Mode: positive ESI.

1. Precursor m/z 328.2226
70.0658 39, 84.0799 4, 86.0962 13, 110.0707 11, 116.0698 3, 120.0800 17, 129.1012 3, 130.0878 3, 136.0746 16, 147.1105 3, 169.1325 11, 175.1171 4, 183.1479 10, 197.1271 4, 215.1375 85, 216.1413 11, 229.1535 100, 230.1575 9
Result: Tentatively CCC(C)C(NC(=O)C1CCCN1C(=O)C(N)C(C)C)C(=O)O or a related isomer (C16H29N3O4, [M+H]+). (p = 0.52). Retention 158 s.
Ranked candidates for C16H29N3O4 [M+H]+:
CCC(C)C(NC(=O)C1CCCN1C(=O)C(N)C(C)C)C(=O)O, p=0.32
Diprotin B, CC(C)CC(NC(=O)C1CCCN1C(=O)C(N)C(C)C)C(=O)O, p=0.21
Ile-Pro-Val, CCC(C)C(N)C(=O)N1CCCC1C(=O)NC(C(=O)O)C(C)C, p=0.04
other, p=0.43
Fragment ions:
229.1535 = C11H21N2O3+ (C5H9NO lost)
215.1375 = C10H19N2O3+
197.1271 = C10H17N2O2+
183.1479 = C10H19N2O+
169.1325 = C9H17N2O+
136.0746 = C8H10NO+
110.0707 = C5H8N3+
86.0962 = C5H12N+
84.0799 = C5H10N+

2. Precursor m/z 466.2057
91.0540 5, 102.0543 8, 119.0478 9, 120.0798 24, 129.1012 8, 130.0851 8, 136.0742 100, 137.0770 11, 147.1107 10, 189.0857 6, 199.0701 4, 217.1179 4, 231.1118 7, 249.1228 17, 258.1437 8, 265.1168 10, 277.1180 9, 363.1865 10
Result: By mass alone: 102.0543 C4H8NO2+, 91.0540 C7H7+. Retention 159 s.

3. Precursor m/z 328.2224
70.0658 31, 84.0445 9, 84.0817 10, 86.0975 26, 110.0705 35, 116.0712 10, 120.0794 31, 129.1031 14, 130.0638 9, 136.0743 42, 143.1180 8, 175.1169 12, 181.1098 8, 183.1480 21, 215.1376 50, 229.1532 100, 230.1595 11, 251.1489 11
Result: Tentatively CCC(C)C(NC(=O)C1CCCN1C(=O)C(N)C(C)C)C(=O)O or a related isomer (C16H29N3O4, [M+H]+). (p = 0.52). Retention 159 s.
Ranked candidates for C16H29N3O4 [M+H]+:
CCC(C)C(NC(=O)C1CCCN1C(=O)C(N)C(C)C)C(=O)O, p=0.32
Diprotin B, CC(C)CC(NC(=O)C1CCCN1C(=O)C(N)C(C)C)C(=O)O, p=0.21
Ile-Pro-Val, CCC(C)C(N)C(=O)N1CCCC1C(=O)NC(C(=O)O)C(C)C, p=0.04
other, p=0.43
Fragment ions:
251.1489 = C14H21NO3+•
229.1532 = C11H21N2O3+ (C5H9NO lost)
215.1376 = C10H19N2O3+
183.1480 = C10H19N2O+
136.0743 = C8H10NO+
130.0638 = C9H8N+
110.0705 = C5H8N3+
84.0445 = C4H6NO+

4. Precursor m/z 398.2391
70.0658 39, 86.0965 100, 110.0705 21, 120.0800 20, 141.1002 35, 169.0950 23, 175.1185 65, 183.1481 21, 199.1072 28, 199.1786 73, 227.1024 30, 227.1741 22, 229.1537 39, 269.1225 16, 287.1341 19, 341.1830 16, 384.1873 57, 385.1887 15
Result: By mass alone: 110.0705 C5H8N3+, 86.0965 C5H12N+. Often a marker: 110.0705 (histidine immonium), 86.0965 (leucine or isoleucine immonium); isomers are possible. Retention 160 s.

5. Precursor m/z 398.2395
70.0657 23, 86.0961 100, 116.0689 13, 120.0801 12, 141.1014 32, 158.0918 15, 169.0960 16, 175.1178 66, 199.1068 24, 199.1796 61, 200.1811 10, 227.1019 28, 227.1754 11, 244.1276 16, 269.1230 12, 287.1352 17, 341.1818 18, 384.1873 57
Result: By mass alone: 141.1014 C7H13N2O+, 86.0961 C5H12N+. Often a marker: 86.0961 (leucine or isoleucine immonium); isomers are possible. Retention 163 s.

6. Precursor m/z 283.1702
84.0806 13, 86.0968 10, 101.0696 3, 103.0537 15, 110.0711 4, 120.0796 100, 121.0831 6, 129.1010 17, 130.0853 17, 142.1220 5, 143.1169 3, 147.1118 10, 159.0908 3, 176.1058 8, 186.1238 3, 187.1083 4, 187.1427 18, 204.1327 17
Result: By mass alone: 103.0537 C8H7+, 84.0806 C5H10N+. Retention 164 s.

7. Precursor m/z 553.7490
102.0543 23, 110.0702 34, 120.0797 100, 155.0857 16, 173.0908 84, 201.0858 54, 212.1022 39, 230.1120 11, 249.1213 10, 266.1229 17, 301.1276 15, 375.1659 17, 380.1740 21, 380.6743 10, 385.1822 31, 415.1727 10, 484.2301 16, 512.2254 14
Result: By mass alone: 173.0908 C7H13N2O3+, 110.0702 C5H8N3+, 102.0543 C4H8NO2+. Often a marker: 110.0702 (histidine immonium); isomers are possible. Retention 172 s.

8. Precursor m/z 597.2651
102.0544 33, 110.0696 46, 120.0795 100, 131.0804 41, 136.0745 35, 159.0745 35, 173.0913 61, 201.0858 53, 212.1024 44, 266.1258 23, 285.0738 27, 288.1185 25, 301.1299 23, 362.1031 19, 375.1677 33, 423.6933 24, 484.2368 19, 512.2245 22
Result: By mass alone: 159.0745 C6H11N2O3+, 131.0804 C5H11N2O2+, 102.0544 C4H8NO2+. Retention 172 s.

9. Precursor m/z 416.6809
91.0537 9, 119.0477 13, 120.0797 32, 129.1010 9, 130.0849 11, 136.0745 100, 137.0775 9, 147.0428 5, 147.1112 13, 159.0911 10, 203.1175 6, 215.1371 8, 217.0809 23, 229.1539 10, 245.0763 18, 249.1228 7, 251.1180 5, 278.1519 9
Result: By mass alone: 159.0911 C10H11N2+, 147.1112 C6H15N2O2+, 91.0537 C7H7+. Retention 173 s.

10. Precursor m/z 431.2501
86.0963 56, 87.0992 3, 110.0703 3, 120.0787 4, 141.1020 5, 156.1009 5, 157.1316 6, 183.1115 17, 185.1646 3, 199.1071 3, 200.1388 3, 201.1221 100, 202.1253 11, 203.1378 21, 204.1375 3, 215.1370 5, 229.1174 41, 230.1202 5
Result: C19H35N4O7+; most likely C19H34N4O7 as [M+H]+. No structure assigned. (p = 0.87). Retention 178 s.
Fragment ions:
229.1174 = C10H17N2O4+
215.1370 = C10H19N2O3+
203.1378 = C9H19N2O3+
201.1221 = C9H17N2O3+
183.1115 = C9H15N2O2+
157.1316 = C8H17N2O+
156.1009 = C8H14NO2+
141.1020 = C7H13N2O+
86.0963 = C5H12N+

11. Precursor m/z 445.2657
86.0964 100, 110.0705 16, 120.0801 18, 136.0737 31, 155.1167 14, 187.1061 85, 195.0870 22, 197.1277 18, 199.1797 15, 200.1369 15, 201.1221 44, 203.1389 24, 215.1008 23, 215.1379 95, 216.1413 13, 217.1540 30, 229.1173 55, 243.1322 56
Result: C20H37N4O7+; most likely C20H36N4O7 as [M+H]+. No structure assigned. (p = 0.82). Retention 180 s.
Fragment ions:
243.1322 = C11H19N2O4+
229.1173 = C10H17N2O4+
217.1540 = C10H21N2O3+
215.1379 = C10H19N2O3+
215.1008 = C9H15N2O4+
201.1221 = C9H17N2O3+
199.1797 = C11H23N2O+
197.1277 = C10H17N2O2+
195.0870 = C8H11N4O2+
187.1061 = C8H15N2O3+
155.1167 = C8H15N2O+
136.0737 = C6H8N4+•
110.0705 = C5H8N3+
86.0964 = C5H12N+

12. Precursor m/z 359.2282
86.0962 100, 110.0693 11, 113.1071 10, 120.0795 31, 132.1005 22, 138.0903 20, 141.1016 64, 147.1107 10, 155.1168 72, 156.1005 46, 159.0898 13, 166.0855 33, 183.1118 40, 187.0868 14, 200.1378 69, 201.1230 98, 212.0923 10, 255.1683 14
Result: Tentatively Asn-Ile-Leu, CCC(C)C(NC(=O)C(N)CC(N)=O)C(=O)NC(CC(C)C)C(=O)O or a related isomer (C16H30N4O5, [M+H]+). Class: Polypeptides. (p = 0.52). Retention 181 s.
Fragment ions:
255.1683 = C13H23N2O3+
201.1230 = C9H17N2O3+
200.1378 = C9H18N3O2+
183.1118 = C9H15N2O2+
166.0855 = C9H12NO2+
159.0898 = C10H11N2+
156.1005 = C8H14NO2+
155.1168 = C8H15N2O+
141.1016 = C7H13N2O+
138.0903 = C8H12NO+
132.1005 = C6H14NO2+
113.1071 = C6H13N2+
86.0962 = C5H12N+

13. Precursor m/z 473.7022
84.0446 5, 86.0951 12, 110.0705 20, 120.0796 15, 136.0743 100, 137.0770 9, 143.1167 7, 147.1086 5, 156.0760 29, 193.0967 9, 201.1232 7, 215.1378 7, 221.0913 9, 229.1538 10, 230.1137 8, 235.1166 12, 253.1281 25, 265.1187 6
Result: By mass alone: 110.0705 C5H8N3+, 86.0951 C5H12N+, 84.0446 C4H6NO+. Often a marker: 110.0705 (histidine immonium); isomers are possible. Retention 185 s.

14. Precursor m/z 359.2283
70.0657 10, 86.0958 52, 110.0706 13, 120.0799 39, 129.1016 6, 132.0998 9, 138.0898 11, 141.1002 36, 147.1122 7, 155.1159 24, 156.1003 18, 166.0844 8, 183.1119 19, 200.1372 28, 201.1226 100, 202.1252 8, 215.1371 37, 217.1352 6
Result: Tentatively Asn-Ile-Leu, CCC(C)C(NC(=O)C(N)CC(N)=O)C(=O)NC(CC(C)C)C(=O)O or a related isomer (C16H30N4O5, [M+H]+). (p = 0.51). Retention 186 s.
Fragment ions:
215.1371 = C10H19N2O3+
201.1226 = C9H17N2O3+
200.1372 = C9H18N3O2+
183.1119 = C9H15N2O2+
166.0844 = C9H12NO2+
156.1003 = C8H14NO2+
155.1159 = C8H15N2O+
147.1122 = C6H15N2O2+
138.0898 = C8H12NO+
129.1016 = C6H13N2O+
110.0706 = C5H8N3+
86.0958 = C5H12N+

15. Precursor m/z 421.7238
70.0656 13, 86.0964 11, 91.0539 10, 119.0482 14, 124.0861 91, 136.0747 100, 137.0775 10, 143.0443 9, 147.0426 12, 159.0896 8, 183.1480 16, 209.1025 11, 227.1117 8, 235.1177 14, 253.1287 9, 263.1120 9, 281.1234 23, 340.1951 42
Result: By mass alone: 143.0443 C5H7N2O3+, 91.0539 C7H7+, 86.0964 C5H12N+. Retention 186 s.

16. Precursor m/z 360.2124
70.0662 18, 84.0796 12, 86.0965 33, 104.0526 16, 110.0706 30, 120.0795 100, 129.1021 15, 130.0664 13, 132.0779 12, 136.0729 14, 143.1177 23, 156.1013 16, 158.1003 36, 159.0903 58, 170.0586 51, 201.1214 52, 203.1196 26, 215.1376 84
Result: Tentatively Asp-Leu-Ile, CCC(C)C(NC(=O)C(CC(C)C)NC(=O)C(N)CC(=O)O)C(=O)O or a related isomer (C16H29N3O6, [M+H]+). Class: Polypeptides. A better scan would help confirm this. (p = 0.51). Retention 189 s.
Ranked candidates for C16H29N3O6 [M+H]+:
Asp-Ile-Ile, CCC(C)C(NC(=O)C(NC(=O)C(N)CC(=O)O)C(C)CC)C(=O)O, p=0.10
Asp-Leu-Ile, CCC(C)C(NC(=O)C(CC(C)C)NC(=O)C(N)CC(=O)O)C(=O)O, p=0.07
Asp-Leu-Leu, CC(C)CC(NC(=O)C(CC(C)C)NC(=O)C(N)CC(=O)O)C(=O)O, p=0.07
Asp-Ile-Leu, CCC(C)C(NC(=O)C(N)CC(=O)O)C(=O)NC(CC(C)C)C(=O)O, p=0.07
other, p=0.69
Fragment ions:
215.1376 = C10H19N2O3+
201.1214 = C9H17N2O3+
170.0586 = C11H8NO+
159.0903 = C10H11N2+
156.1013 = C8H14NO2+
143.1177 = C7H15N2O+
129.1021 = C6H13N2O+
110.0706 = C5H8N3+
86.0965 = C5H12N+
84.0796 = C5H10N+

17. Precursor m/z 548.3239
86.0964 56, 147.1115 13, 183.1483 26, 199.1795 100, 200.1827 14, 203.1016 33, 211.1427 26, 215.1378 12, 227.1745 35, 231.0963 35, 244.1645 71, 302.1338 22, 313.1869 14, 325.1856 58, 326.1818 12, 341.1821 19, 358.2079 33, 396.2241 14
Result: Best ion formula, uncertain: C27H50NO8S+. The call may need more than this one scan. Some main peaks are unassigned, so the spectrum may be mixed. Retention 190 s.

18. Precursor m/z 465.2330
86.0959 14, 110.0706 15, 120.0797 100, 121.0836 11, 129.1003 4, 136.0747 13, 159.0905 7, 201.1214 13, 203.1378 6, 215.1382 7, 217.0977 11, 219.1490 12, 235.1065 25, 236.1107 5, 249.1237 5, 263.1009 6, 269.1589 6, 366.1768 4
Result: C22H33N4O7+; most likely C22H32N4O7 as [M+H]+. No structure assigned. A better scan would help confirm this. (p = 0.73). Retention 193 s.
Fragment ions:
263.1009 = C13H15N2O4+
235.1065 = C12H15N2O3+
215.1382 = C10H19N2O3+
203.1378 = C9H19N2O3+
201.1214 = C9H17N2O3+
159.0905 = C10H11N2+
136.0747 = C8H10NO+
110.0706 = C5H8N3+
86.0959 = C5H12N+

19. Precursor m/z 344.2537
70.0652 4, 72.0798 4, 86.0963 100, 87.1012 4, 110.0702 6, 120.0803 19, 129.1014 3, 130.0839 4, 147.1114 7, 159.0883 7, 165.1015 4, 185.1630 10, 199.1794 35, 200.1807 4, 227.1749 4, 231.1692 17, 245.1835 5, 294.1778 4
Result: Tentatively Leu-Ile-Val, CCC(C)C(NC(=O)C(N)CC(C)C)C(=O)NC(C(=O)O)C(C)C or a related isomer (C17H33N3O4, [M+H]+). (p = 0.51). Retention 195 s.
Fragment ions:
245.1835 = C12H25N2O3+ (C5H9NO lost)
231.1692 = C11H23N2O3+
199.1794 = C11H23N2O+
185.1630 = C10H21N2O+
147.1114 = C6H15N2O2+
110.0702 = C5H8N3+
86.0963 = C5H12N+
72.0798 = C4H10N+

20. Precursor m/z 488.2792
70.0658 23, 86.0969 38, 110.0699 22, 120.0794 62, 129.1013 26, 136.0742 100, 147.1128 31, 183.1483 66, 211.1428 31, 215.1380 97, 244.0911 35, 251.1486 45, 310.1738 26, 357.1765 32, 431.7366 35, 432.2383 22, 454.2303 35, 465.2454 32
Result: By mass alone: 110.0699 C5H8N3+. Often a marker: 110.0699 (histidine immonium); isomers are possible. Retention 196 s.

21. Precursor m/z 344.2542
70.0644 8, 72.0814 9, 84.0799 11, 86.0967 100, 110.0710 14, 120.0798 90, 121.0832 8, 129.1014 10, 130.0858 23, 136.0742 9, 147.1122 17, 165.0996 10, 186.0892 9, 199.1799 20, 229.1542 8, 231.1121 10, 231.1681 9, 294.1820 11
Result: Tentatively Leu-Ile-Val, CCC(C)C(NC(=O)C(N)CC(C)C)C(=O)NC(C(=O)O)C(C)C or a related isomer (C17H33N3O4, [M+H]+). (p = 0.50). Retention 197 s.
Fragment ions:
231.1681 = C11H23N2O3+
229.1542 = C11H21N2O3+
199.1799 = C11H23N2O+
186.0892 = C12H12NO+
147.1122 = C6H15N2O2+
136.0742 = C8H10NO+
130.0858 = C6H12NO2+
129.1014 = C6H13N2O+
110.0710 = C5H8N3+
86.0967 = C5H12N+
84.0799 = C5H10N+
70.0644 = C4H8N+

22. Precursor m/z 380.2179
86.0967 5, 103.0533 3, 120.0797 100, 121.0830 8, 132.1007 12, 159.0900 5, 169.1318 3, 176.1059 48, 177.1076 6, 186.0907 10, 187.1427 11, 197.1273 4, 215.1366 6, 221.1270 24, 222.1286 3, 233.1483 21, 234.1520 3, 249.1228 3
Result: Tentatively Phe-Leu-Thr, CC(C)CC(NC(=O)C(N)Cc1ccccc1)C(=O)NC(C(=O)O)C(C)O or a related isomer (C19H29N3O5, [M+H]+). (p = 0.52). Retention 201 s.
Fragment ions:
233.1483 = C10H21N2O4+
221.1270 = C12H17N2O2+
215.1366 = C10H19N2O3+
187.1427 = C9H19N2O2+
186.0907 = C12H12NO+
176.1059 = C11H14NO+
159.0900 = C10H11N2+
132.1007 = C6H14NO2+
86.0967 = C5H12N+

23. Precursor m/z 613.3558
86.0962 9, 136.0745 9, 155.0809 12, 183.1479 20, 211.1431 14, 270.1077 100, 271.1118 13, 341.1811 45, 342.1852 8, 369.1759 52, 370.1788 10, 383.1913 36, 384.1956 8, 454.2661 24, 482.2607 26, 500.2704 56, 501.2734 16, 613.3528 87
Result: Best ion formula, uncertain: C28H49N6O9+. (p = 0.66). Retention 203 s.
Fragment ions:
613.3528 = C28H49N6O9+ (precursor)
482.2607 = C27H36N3O5+
454.2661 = C26H36N3O4+
270.1077 = C11H16N3O5+
211.1431 = C11H19N2O2+
183.1479 = C10H19N2O+
155.0809 = C7H11N2O2+
136.0745 = C8H10NO+
86.0962 = C5H12N+

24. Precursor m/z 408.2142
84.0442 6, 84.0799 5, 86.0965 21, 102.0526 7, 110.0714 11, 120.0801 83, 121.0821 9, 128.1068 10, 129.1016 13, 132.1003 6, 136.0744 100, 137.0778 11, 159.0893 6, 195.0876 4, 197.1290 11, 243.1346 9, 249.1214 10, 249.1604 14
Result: C20H30N3O6+; most likely C20H29N3O6 as [M+H]+. No structure assigned. Class: Polypeptides. (p = 0.94). Retention 205 s.
Ranked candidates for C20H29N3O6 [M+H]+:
Glu-Leu-Phe, CC(C)CC(NC(=O)C(N)CCC(=O)O)C(=O)NC(Cc1ccccc1)C(=O)O, p=0.08
Glu-Ile-Phe, CCC(C)C(NC(=O)C(N)CCC(=O)O)C(=O)NC(Cc1ccccc1)C(=O)O, p=0.03
other, p=0.89
Fragment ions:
249.1214 = C13H17N2O3+
136.0744 = C8H10NO+
132.1003 = C6H14NO2+
129.1016 = C6H13N2O+
128.1068 = C7H14NO+
110.0714 = C5H8N3+
86.0965 = C5H12N+
84.0799 = C5H10N+
84.0442 = C4H6NO+

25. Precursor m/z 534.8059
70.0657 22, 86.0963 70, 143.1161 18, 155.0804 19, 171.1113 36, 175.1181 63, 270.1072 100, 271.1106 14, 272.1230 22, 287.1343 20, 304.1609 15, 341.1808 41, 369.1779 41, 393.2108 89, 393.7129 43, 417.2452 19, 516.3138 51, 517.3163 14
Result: By mass alone: 86.0963 C5H12N+. Often a marker: 86.0963 (leucine or isoleucine immonium); isomers are possible. Retention 208 s.

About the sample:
Species: Mus musculus
MS platform: impact
Preparation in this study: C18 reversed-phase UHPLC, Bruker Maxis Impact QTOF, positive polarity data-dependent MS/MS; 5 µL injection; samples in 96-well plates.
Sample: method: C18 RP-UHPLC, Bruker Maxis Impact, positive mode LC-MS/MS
Keywords: GNPS, Metabolomics, mus musculus
